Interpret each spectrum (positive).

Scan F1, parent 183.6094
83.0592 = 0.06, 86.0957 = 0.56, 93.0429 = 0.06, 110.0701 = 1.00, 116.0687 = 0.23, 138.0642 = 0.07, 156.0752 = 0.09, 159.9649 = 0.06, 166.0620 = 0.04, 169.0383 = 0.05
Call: No confident match or formula. Elutes at 0.5 min.

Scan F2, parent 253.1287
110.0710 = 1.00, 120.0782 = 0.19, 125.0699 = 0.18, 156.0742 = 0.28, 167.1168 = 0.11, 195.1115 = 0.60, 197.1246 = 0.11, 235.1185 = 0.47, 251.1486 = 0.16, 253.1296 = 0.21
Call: C11H17N4O3+; most likely C11H16N4O3 as [M+H]+. No structure assigned. Class: Carboxylic acids and derivatives. Elutes at 0.5 min.
Structure candidates for C11H16N4O3 [M+H]+, most likely first: Histidylproline, NC(Cc1c[nH]cn1)C(=O)N1CCCC1C(=O)O, p=0.21 | Pro-His, O=C(O)C(Cc1cnc[nH]1)NC(=O)C1CCCN1, p=0.10 | O=C(CCN1CC1)NC(Cc1cnc[nH]1)C(=O)O (in silico), p=0.03 | not listed, p=0.66
Peak assignments: 110.0710 = C5H8N3+ | 125.0699 = C6H9N2O+ | 167.1168 = C9H15N2O+ | 195.1115 = C10H15N2O2+ | 235.1185 = C11H15N4O2+ | 253.1296 = C11H17N4O3+ precursor

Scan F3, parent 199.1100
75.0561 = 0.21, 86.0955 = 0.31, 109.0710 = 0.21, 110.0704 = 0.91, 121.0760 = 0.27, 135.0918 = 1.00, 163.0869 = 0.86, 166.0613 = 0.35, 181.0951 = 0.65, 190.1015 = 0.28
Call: C9H15N2O3+; most likely C9H14N2O3 as [M+H]+. No structure assigned. Class: Diazines. This scan alone may not settle the call. Elutes at 0.5 min.
Structure candidates for C9H14N2O3 [M+H]+, most likely first: 2-Methyl-3-(2',3',4'-trihydroxybutyl)pyrazine, Cc1nccnc1CC(O)C(O)CO, p=0.21 | 4-(6-methylpyrazin-2-yl)butane-1,2,3-triol, Cc1cncc(CC(O)C(O)CO)n1, p=0.18 | not listed, p=0.61
Peak assignments: 75.0561 = C2H7N2O+ | 86.0955 = C5H12N+ | 121.0760 = C7H9N2+ | 135.0918 = C8H11N2+ | 163.0869 = C9H11N2O+ | 181.0951 = C9H13N2O2+

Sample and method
Organism listed for the study: Escherichia coli
Instrument: maXis 4G
Run details: medium: tryptic soy broth; extract: solid-phase extraction, methanol eluate; material: culture supernatant
Project: AMG Bloom Attack
Tags: bacteria, cultures, bloom
